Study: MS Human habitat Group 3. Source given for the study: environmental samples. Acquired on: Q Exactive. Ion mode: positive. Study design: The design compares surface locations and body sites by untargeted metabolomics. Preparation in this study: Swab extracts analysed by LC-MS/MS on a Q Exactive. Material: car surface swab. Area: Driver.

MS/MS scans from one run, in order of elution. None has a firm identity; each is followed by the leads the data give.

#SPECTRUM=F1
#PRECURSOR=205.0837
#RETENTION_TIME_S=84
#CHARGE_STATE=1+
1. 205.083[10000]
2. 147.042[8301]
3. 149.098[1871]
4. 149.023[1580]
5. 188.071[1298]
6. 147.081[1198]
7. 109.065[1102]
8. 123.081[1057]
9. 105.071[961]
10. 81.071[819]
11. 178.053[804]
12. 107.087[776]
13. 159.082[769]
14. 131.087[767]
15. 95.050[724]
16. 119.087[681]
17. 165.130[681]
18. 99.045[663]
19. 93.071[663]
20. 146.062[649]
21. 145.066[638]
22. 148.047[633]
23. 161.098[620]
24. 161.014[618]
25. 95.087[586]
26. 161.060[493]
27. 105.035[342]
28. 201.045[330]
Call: Ion C10H14NaO3+, likely [M+Na]+ of C10H14O3; structure open. Another ion of the same compound would help confirm this. Estimated probability 0.74.
Peak assignments: 205.083: C10H14NaO3+ (precursor) | 147.081: C10H11O+ (H3NaO2 lost) | 147.042: C7H8NaO2+ (C3H6O lost) | 123.081: C8H11O+ (C2H3NaO2 lost) | 109.065: C7H9O+ (C3H5NaO2 lost)

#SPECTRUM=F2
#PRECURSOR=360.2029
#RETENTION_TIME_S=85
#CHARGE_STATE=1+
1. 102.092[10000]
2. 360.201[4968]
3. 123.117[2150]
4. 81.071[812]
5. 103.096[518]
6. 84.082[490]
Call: Ion C17H30NO7+, likely [M+H]+ of C17H29NO7; structure open. A better scan would help confirm this. Estimated probability 0.81.
Peak assignments: 360.201: C17H30NO7+ (precursor) | 123.117: C9H15+ | 102.092: C5H12NO+ | 81.071: C6H9+
Chance of each structure for C17H29NO7 [M+H]+: CC1(C)CC(OC(=O)CC(CC(=O)O)C(=O)O)CC(C)(C)N1CCO (in silico), p=0.11 | none of these, p=0.89

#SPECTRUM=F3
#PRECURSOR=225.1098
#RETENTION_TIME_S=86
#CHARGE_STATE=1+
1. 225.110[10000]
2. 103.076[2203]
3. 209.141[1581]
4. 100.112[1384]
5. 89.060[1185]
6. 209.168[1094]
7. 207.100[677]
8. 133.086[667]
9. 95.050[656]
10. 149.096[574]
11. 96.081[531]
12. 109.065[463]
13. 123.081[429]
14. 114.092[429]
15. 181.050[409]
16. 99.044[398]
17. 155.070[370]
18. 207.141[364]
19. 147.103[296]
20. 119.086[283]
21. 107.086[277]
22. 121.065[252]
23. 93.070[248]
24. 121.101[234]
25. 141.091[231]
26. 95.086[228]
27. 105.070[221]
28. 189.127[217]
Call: Ion C10H18NaO4+, likely [M+Na]+ of C10H18O4; structure open. Estimated probability 0.76.
Peak assignments: 225.110: C10H18NaO4+ (precursor) | 207.100: C10H16NaO3+ (H2O lost) | 155.070: C8H11O3+ (C2H7NaO lost) | 149.096: C10H13O+ (H5NaO3 lost) | 141.091: C8H13O2+ (C2H5NaO2 lost) | 123.081: C8H11O+ | 121.101: C9H13+ | 121.065: C8H9O+ | 119.086: C9H11+ | 109.065: C7H9O+ | 107.086: C8H11+ | 105.070: C8H9+ | 103.076: C5H11O2+ | 99.044: C5H7O2+ | 95.086: C7H11+ | 95.050: C6H7O+ | 93.070: C7H9+ | 89.060: C4H9O2+

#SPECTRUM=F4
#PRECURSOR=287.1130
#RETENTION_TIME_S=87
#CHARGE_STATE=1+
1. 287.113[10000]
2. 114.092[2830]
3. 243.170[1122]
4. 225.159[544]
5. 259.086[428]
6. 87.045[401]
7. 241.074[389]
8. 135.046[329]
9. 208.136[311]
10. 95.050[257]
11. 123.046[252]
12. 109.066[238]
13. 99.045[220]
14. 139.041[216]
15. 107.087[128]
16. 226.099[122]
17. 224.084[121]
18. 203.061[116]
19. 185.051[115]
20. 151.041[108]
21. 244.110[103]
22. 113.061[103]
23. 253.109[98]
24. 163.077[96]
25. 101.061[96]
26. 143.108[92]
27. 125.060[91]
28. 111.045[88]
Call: Ion formula probably C13H19O7+. A better scan would help confirm this.

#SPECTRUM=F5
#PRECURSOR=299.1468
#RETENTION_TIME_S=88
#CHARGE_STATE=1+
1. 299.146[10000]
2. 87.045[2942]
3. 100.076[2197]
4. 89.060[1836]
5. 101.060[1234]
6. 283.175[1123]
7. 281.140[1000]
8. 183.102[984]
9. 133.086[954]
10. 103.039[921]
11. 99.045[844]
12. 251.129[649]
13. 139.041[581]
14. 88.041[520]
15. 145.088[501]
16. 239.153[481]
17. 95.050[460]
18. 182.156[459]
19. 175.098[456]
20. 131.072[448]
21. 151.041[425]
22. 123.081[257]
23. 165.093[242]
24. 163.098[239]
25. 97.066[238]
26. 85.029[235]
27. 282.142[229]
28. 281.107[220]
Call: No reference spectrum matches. No formula scored well. Fragments with one fitting formula: 163.098 C8H11N4+, 123.081 C8H11O+, 103.039 C4H7O3+, 101.060 C5H9O2+, 100.076 C5H10NO+, 99.045 C5H7O2+, 89.060 C4H9O2+, 87.045 C4H7O2+.

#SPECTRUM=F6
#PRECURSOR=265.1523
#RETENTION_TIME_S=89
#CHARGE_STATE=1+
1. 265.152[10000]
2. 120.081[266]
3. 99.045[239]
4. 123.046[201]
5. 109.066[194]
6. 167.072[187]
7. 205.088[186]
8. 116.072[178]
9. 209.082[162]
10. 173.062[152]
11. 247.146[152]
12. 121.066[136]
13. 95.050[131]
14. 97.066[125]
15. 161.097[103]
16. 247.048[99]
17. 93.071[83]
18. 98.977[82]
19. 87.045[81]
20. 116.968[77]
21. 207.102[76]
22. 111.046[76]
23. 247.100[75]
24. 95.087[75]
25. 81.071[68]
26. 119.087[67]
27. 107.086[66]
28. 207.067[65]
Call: Ion formula C12H22N2NaO3+; adduct and structure open. Another ion of the same compound would help confirm this.

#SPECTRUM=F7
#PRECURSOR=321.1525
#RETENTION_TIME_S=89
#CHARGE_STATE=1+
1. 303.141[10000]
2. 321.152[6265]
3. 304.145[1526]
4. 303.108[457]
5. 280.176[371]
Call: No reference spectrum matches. No formula scored well. Neutral losses: H2O to 303.141.

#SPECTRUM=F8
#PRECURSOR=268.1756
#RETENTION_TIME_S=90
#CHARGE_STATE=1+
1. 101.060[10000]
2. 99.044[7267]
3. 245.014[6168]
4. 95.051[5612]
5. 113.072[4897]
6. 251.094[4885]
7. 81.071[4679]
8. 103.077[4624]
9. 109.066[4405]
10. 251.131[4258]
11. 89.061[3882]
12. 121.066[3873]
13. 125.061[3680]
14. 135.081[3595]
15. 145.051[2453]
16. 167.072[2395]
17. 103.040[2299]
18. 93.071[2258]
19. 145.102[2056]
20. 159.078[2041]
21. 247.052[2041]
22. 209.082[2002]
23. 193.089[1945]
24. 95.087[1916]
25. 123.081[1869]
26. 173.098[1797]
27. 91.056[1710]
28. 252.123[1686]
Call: Ion formula probably C11H26NO6+. A better scan would help confirm this.

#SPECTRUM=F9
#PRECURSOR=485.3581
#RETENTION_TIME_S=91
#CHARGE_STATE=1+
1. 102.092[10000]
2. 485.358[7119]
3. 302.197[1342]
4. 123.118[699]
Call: [M+H]+ of C26H48N2O6, probably CC1(C)CC(OC(=O)CCC(=O)OC2CC(C)(C)N(CCO)C(C)(C)C2)CC(C)(C)N1CCO. Class: Piperidines. Estimated probability 0.72.
Peak assignments: 485.358: C26H49N2O6+ (precursor) | 302.197: C15H28NO5+ (piece *OC(=O)CCC(=O)OC1CC(C)(C)N(CCO)C(C)(C)C1) | 102.092: C5H12NO+
Chance of each structure for C26H48N2O6 [M+H]+: CC1(C)CC(OC(=O)CCC(=O)OC2CC(C)(C)N(CCO)C(C)(C)C2)CC(C)(C)N1CCO, p=0.72 | CCON1C(C)(C)CC(OC(=O)CCC(=O)OC2CC(C)(C)N(OCC)C(C)(C)C2)CC1(C)C, p=0.04 | none of these, p=0.24

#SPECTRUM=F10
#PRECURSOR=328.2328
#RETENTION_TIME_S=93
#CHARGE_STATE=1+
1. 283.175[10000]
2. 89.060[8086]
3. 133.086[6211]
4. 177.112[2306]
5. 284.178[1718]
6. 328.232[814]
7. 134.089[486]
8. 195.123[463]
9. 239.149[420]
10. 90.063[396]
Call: [M+NH4]+ of C14H30O7; best candidate, uncertain: CCOCCOCCOCCOCCOCCOCCO. Class: Organooxygen compounds. Estimated probability 0.62.
Peak assignments: 328.232: C14H34NO7+ (precursor) | 283.175: C12H27O7+ (C2H7N lost) | 239.149: C10H23O6+ (C4H11NO lost) | 195.123: C8H19O5+ | 177.112: C8H17O4+ | 89.060: C4H9O2+
Chance of each structure for C14H30O7 [M+NH4]+: CCOCCOCCOCCOCCOCCOCCO, p=0.62 | none of these, p=0.38

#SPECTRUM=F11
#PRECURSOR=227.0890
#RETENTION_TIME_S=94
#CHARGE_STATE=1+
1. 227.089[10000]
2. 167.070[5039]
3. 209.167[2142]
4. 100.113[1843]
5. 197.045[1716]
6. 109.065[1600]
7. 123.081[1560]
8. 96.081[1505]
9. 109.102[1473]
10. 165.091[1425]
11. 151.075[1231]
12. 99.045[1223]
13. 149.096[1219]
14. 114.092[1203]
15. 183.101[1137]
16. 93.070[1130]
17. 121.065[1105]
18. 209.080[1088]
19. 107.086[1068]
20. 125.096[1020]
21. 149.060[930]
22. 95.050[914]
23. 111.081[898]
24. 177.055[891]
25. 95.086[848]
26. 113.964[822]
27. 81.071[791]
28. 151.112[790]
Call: Ion formula C9H16NaO5+; adduct and structure open. Another ion of the same compound would help confirm this.

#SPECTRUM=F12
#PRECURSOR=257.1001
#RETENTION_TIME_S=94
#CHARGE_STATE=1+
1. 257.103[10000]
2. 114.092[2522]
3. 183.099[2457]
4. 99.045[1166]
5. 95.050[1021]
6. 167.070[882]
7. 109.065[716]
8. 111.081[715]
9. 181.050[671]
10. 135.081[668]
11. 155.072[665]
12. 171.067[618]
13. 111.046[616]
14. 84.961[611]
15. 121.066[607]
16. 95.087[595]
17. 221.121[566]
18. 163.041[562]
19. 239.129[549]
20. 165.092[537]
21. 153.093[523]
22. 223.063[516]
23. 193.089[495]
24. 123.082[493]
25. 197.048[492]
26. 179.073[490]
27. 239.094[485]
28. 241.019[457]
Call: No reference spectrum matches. No formula scored well. Neutral losses: C2H2O3 to 183.099. Fragments with one fitting formula: 114.092 C6H12NO+, 111.081 C7H11O+, 99.045 C5H7O2+, 95.050 C6H7O+.

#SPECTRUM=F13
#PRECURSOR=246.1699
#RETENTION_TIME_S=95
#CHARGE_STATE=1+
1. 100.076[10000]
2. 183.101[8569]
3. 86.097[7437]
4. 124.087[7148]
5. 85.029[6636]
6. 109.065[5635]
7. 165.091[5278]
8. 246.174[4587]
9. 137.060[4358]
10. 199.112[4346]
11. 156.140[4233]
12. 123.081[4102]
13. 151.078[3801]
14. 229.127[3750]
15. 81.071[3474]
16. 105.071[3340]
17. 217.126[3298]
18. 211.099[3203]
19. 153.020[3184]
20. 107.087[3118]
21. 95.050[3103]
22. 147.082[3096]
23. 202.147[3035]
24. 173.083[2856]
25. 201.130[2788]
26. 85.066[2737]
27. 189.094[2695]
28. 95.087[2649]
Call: Ion formula probably C12H24NO4+.

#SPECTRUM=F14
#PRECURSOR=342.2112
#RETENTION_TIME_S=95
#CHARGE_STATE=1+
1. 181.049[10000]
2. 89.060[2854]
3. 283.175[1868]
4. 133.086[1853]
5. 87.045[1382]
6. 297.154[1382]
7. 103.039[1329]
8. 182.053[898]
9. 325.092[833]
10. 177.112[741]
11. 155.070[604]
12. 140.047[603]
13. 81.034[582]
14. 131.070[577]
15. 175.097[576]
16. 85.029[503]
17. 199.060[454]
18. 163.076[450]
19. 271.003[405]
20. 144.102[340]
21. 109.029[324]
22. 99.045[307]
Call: Ion formula probably C14H32NO8+. Estimated probability 0.67.
Peak assignments: 297.154: C12H25O8+ (C2H7N lost) | 283.175: C12H27O7+ (C2H5NO lost) | 181.049: C9H9O4+ | 177.112: C8H17O4+ | 175.097: C8H15O4+ | 163.076: C10H11O2+ | 155.070: C8H11O3+ | 131.070: C6H11O3+ | 103.039: C4H7O3+ | 89.060: C4H9O2+ | 87.045: C4H7O2+ | 85.029: C4H5O2+ | 81.034: C5H5O+

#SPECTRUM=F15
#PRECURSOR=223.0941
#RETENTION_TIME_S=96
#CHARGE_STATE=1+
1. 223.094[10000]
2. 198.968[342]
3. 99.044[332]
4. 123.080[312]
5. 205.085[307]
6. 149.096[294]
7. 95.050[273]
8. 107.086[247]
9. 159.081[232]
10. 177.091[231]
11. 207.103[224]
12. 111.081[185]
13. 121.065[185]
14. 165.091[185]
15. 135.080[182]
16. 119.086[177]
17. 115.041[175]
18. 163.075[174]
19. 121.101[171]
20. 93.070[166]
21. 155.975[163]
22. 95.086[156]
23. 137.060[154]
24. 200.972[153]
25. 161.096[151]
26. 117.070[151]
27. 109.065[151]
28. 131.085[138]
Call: Ion C10H16NaO4+, likely [M+Na]+ of C10H16O4; structure open. Estimated probability 0.90.
Peak assignments: 223.094: C10H16NaO4+ (precursor) | 165.091: C10H13O2+ (H3NaO2 lost) | 163.075: C10H11O2+ (H5NaO2 lost) | 149.096: C10H13O+ (H3NaO3 lost) | 137.060: C8H9O2+ (C2H7NaO2 lost) | 135.080: C9H11O+ (CH5NaO3 lost) | 131.085: C10H11+ (H5NaO4 lost) | 123.080: C8H11O+ | 121.101: C9H13+ | 121.065: C8H9O+ | 119.086: C9H11+ | 117.070: C9H9+ | 111.081: C7H11O+ | 109.065: C7H9O+ | 107.086: C8H11+ | 99.044: C5H7O2+ | 95.086: C7H11+ | 95.050: C6H7O+ | 93.070: C7H9+

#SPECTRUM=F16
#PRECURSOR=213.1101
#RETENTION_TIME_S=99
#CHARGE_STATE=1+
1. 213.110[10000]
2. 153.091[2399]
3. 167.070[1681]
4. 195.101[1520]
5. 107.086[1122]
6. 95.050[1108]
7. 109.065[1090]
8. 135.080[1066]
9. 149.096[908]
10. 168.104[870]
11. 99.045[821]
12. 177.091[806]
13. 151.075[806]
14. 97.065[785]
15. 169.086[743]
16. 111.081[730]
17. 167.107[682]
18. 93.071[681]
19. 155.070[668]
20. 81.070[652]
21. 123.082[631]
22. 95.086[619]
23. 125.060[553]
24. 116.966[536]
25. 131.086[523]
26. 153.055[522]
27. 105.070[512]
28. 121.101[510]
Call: Ion formula probably C9H18NaO4+. The call may need more than this one scan.

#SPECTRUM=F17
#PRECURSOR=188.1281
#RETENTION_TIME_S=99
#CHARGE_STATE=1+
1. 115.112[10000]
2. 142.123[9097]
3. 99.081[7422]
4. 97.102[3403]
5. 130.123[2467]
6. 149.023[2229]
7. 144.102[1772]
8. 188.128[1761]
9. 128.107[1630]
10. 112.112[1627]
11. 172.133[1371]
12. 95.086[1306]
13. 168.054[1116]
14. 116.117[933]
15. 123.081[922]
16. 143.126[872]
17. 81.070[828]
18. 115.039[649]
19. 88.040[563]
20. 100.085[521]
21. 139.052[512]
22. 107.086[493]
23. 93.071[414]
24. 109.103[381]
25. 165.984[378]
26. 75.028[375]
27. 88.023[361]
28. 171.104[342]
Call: [M+H]+ of C9H17NO3; best candidate, uncertain: 2-amino-4-oxononanoic acid, CCCCCC(=O)CC(N)C(=O)O. Class: Carboxylic acids and derivatives. Estimated probability 0.59.
Peak assignments: 188.128: C9H18NO3+ (precursor) | 144.102: C7H14NO2+ (C2H4O lost) | 142.123: C8H16NO+ (CH2O2 lost) | 130.123: C7H16NO+ (C2H2O2 lost) | 128.107: C7H14NO+ (C2H4O2 lost) | 123.081: C8H11O+ (CH7NO2 lost) | 115.112: C7H15O+ (C2H3NO2 lost) | 115.039: C5H7O3+ (C4H11N lost) | 112.112: C7H14N+ (C2H4O3 lost) | 107.086: C8H11+ (CH7NO3 lost) | 99.081: C6H11O+ (C3H7NO2 lost) | 97.102: C7H13+ (C2H5NO3 lost) | 95.086: C7H11+ (C2H7NO3 lost) | 88.040: C3H6NO2+ | 81.070: C6H9+
Chance of each structure for C9H17NO3 [M+H]+: 2-amino-4-oxononanoic acid, CCCCCC(=O)CC(N)C(=O)O, p=0.59 | none of these, p=0.41

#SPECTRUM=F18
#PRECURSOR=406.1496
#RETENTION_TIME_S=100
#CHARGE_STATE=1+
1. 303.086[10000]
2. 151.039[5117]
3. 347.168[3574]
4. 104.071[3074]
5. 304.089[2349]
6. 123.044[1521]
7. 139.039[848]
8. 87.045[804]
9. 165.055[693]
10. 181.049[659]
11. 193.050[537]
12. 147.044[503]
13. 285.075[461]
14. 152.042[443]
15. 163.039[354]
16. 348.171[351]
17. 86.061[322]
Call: Ion C20H24NO8+, likely [M+H]+ of C20H23NO8; structure open. Estimated probability 0.75.
Peak assignments: 303.086: C16H15O6+ | 285.075: C16H13O5+ | 193.050: C10H9O4+ | 181.049: C9H9O4+ | 165.055: C9H9O3+ | 151.039: C8H7O3+ | 147.044: C9H7O2+ | 139.039: C7H7O3+ | 123.044: C7H7O2+ | 104.071: C4H10NO2+ | 87.045: C4H7O2+
Chance of each structure for C20H23NO8 [M+H]+: O=C(O)CCCNCc1c(O)cc(O)c2c1OC(c1ccc(O)c(O)c1)C(O)C2 (in silico), p=0.14 | none of these, p=0.86

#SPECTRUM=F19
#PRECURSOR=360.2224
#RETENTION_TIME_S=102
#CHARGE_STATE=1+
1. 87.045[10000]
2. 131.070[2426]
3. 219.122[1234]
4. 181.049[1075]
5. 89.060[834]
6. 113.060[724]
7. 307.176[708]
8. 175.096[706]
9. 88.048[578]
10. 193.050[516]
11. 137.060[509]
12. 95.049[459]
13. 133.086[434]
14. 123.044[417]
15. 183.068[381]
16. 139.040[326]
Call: Ion formula probably C14H34NO9+. Estimated probability 0.58.
Peak assignments: 307.176: C14H27O7+ (2 H2O + NH3 lost) | 181.049: C9H9O4+ | 175.096: C8H15O4+ | 137.060: C8H9O2+ | 131.070: C6H11O3+ | 123.044: C7H7O2+ | 113.060: C6H9O2+ | 95.049: C6H7O+ | 89.060: C4H9O2+ | 87.045: C4H7O2+
